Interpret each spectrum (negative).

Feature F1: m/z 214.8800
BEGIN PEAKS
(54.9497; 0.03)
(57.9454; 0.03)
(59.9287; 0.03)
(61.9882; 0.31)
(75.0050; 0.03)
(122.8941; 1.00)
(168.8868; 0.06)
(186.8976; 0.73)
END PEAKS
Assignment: Reads as inorganic or metal-containing ion. (p = 0.80). tR 4.7 min. CE 57.

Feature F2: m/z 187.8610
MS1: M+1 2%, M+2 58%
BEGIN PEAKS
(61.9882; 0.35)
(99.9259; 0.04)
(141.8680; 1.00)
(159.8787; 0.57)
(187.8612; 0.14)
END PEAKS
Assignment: Reads as inorganic or metal-containing ion. (p = 0.80). tR 4.8 min. CE 57.

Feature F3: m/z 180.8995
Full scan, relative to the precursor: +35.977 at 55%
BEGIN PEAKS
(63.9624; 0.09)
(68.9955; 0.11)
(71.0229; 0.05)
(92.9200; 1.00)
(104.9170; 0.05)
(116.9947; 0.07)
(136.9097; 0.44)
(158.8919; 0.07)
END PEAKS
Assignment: Reads as inorganic or metal-containing ion. A better scan would help confirm this. (p = 0.78). tR 4.7 min. CE 57.

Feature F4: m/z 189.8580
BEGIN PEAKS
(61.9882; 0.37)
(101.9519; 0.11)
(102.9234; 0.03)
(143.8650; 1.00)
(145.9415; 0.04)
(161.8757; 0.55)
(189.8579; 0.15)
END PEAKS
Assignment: Reads as inorganic or metal-containing ion. A better scan would help confirm this. (p = 0.78). tR 4.7 min. CE 57.

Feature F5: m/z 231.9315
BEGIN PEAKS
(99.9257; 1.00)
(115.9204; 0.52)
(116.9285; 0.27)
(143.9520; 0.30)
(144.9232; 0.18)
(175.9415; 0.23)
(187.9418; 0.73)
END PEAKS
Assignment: Reads as inorganic or metal-containing ion. (p = 0.80). tR 4.8 min. CE 57.

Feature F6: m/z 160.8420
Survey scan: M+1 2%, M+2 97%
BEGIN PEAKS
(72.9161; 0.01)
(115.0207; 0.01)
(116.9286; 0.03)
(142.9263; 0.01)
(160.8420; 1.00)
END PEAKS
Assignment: Reads as inorganic or metal-containing ion. A better scan would help confirm this. (p = 0.78). tR 4.7 min. CE 57.

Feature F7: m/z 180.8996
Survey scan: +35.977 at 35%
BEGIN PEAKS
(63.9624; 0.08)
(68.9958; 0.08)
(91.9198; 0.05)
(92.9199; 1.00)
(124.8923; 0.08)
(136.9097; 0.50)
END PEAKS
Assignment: Reads as inorganic or metal-containing ion. A better scan would help confirm this. (p = 0.78). tR 4.8 min. CE 57.

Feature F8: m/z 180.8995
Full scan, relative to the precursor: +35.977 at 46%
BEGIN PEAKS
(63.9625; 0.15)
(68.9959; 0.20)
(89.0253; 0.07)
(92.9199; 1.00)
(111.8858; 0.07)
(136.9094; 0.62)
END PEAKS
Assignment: Reads as inorganic or metal-containing ion. A better scan would help confirm this. (p = 0.78). tR 4.7 min. CE 57.

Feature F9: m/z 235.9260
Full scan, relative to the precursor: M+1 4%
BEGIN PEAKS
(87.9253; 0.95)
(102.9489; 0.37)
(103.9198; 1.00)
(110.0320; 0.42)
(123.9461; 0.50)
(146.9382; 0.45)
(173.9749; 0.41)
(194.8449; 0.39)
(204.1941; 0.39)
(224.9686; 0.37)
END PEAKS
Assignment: Reads as inorganic or metal-containing ion. (p = 0.80). tR 4.8 min. CE 57.

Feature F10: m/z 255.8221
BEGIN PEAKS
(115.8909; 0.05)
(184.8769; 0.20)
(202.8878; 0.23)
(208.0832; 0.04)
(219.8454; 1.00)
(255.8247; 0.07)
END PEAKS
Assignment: Reads as inorganic or metal-containing ion. (p = 0.65). tR 4.8 min. CE 57.

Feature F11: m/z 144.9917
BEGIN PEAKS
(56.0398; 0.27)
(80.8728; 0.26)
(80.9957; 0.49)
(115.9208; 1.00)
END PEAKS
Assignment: Ion C3HF4O2-, likely [M-H]- of C3H2F4O2; structure open. Much of the strong signal is not assigned to this ion. The spectrum may be mixed. tR 4.8 min. CE 57.

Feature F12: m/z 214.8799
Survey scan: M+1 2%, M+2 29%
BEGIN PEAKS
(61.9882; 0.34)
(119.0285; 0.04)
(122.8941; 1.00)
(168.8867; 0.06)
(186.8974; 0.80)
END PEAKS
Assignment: Reads as inorganic or metal-containing ion. (p = 0.80). tR 4.8 min. CE 57.

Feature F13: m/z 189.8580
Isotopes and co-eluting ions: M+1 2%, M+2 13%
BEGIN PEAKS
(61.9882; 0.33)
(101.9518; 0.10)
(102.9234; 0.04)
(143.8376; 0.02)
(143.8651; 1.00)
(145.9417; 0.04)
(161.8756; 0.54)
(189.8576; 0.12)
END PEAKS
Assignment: Reads as inorganic or metal-containing ion. A better scan would help confirm this. (p = 0.78). tR 4.8 min. CE 57.

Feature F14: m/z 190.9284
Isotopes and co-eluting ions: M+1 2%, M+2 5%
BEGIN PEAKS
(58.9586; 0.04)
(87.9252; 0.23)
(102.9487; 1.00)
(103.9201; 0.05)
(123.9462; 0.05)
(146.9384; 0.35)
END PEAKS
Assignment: Reads as inorganic or metal-containing ion. (p = 0.80). tR 4.7 min. CE 57.

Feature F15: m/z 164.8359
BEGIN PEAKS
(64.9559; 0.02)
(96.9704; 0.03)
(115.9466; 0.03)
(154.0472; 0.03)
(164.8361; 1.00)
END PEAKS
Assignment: Reads as inorganic or metal-containing ion. (p = 0.65). tR 4.8 min. CE 57.

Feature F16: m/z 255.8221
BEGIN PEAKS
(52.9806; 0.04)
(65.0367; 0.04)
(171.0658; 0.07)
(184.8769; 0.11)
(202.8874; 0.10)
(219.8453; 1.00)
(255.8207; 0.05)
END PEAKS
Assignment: Reads as inorganic or metal-containing ion. (p = 0.80). tR 4.7 min. CE 57.

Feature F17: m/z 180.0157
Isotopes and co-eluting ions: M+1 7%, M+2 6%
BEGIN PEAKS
(63.9623; 1.00)
(70.9686; 0.04)
(88.0225; 0.23) C3H6NS- loss of C2H4O2S
(92.9200; 0.17)
(132.0492; 0.18) C5H10NOS- loss of OS
(136.9097; 0.08)
(144.8710; 0.08)
END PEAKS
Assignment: Ion formula probably C5H10NO2S2-. (p = 0.58). tR 4.7 min. CE 57.
Possible structures for C5H11NO2S2 [M-H]- (probability): diethylamino(sulfanylidene)methanesulfinic acid, CCN(CC)C(=S)S(=O)O 0.46; none of these 0.54

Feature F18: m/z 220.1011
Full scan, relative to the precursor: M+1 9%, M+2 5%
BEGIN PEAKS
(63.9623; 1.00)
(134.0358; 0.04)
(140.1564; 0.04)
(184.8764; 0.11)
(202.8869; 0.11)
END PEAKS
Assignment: Ion formula probably C9H18NO3S-. (p = 0.58). tR 4.7 min. CE 57.

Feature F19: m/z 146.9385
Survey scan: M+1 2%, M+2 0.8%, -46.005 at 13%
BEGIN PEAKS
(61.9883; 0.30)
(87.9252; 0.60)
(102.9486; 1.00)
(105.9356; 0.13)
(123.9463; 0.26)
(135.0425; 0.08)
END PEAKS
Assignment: Reads as inorganic or metal-containing ion. (p = 0.80). tR 4.7 min. CE 57.

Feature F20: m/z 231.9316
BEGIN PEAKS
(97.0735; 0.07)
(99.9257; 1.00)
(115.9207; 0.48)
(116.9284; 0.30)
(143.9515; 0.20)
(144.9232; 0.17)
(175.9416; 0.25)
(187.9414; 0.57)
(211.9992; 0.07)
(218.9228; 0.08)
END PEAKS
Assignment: Reads as inorganic or metal-containing ion. (p = 0.80). tR 4.7 min. CE 57.

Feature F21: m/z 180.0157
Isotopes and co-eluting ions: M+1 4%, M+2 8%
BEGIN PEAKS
(63.9623; 1.00)
(67.9986; 0.05)
(68.9956; 0.05)
(82.0961; 0.05)
(88.0227; 0.19) C3H6NS- loss of C2H4O2S
(92.9201; 0.21)
(107.1449; 0.05)
(132.0488; 0.16) C5H10NOS- loss of OS
(136.9097; 0.14)
END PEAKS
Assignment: Ion formula probably C5H10NO2S2-. (p = 0.58). tR 4.8 min. CE 57.
Possible structures for C5H11NO2S2 [M-H]- (probability): diethylamino(sulfanylidene)methanesulfinic acid, CCN(CC)C(=S)S(=O)O 0.46; none of these 0.54

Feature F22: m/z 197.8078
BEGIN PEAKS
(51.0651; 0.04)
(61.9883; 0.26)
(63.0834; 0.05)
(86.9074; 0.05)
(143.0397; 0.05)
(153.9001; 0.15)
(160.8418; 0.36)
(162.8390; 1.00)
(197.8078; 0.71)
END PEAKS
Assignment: Reads as inorganic or metal-containing ion. A better scan would help confirm this. (p = 0.78). tR 4.7 min. CE 57.

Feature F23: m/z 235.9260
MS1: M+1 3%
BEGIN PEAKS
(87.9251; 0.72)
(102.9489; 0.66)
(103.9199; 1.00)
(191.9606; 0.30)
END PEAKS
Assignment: Reads as inorganic or metal-containing ion. (p = 0.65). tR 4.7 min. CE 57.

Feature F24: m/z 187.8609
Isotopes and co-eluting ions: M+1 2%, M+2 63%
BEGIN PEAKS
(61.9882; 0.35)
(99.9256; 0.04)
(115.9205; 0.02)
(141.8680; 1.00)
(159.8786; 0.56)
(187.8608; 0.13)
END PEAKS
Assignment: Reads as inorganic or metal-containing ion. (p = 0.80). tR 4.8 min. CE 57.

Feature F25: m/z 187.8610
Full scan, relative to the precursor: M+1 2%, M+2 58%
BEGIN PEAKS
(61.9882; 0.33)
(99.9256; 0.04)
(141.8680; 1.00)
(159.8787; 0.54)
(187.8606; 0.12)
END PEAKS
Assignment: Reads as inorganic or metal-containing ion. (p = 0.80). tR 4.7 min. CE 57.

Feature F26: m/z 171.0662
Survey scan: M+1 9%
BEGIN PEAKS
(104.9961; 0.02)
(124.8911; 0.04)
(126.8810; 0.31)
(127.0763; 1.00) C7H11O2- loss of CO2
(142.9926; 0.02)
(171.0662; 0.20) C8H11O4- precursor
END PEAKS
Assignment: Ion C8H11O4-, likely [M-H]- of C8H12O4; structure open. A better scan would help confirm this. (p = 0.93). tR 4.8 min. CE 57.
Possible structures for C8H12O4 [M-H]- (probability): 1,4-Cyclohexanedicarboxylic acid, O=C(O)C1CCC(C(=O)O)CC1 0.28; 1,3-Cyclohexanedicarboxylic acid, O=C(O)C1CCCC(C(=O)O)C1 0.05; cyclohexane-1,1-dicarboxylic acid, O=C(O)C1(C(=O)O)CCCCC1 0.05; 1,2-Cyclohexanedicarboxylic acid, O=C(O)C1CCCCC1C(=O)O 0.04; none of these 0.58

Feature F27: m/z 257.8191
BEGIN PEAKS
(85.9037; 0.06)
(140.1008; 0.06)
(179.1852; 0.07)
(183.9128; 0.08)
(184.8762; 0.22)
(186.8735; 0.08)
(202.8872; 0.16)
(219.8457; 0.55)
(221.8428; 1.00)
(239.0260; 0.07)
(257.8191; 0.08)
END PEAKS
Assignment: Reads as inorganic or metal-containing ion. (p = 0.80). tR 4.8 min. CE 57.

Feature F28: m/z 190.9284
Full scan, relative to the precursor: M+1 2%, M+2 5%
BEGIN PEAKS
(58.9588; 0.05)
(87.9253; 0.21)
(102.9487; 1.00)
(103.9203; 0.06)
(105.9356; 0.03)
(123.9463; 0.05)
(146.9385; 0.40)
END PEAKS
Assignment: Reads as inorganic or metal-containing ion. (p = 0.80). tR 4.8 min. CE 57.

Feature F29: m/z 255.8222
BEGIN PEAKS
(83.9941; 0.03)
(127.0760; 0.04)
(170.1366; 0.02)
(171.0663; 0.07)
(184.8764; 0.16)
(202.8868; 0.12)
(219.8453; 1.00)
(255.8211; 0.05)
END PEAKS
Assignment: Reads as inorganic or metal-containing ion. (p = 0.80). tR 4.7 min. CE 57.

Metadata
MS platform: Thermo Q Exactive HF hybrid Orbitrap
Study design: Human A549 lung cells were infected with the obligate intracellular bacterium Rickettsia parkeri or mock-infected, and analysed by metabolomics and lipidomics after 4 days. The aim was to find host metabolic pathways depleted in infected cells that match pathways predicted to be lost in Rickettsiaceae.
Run type: blank
Title: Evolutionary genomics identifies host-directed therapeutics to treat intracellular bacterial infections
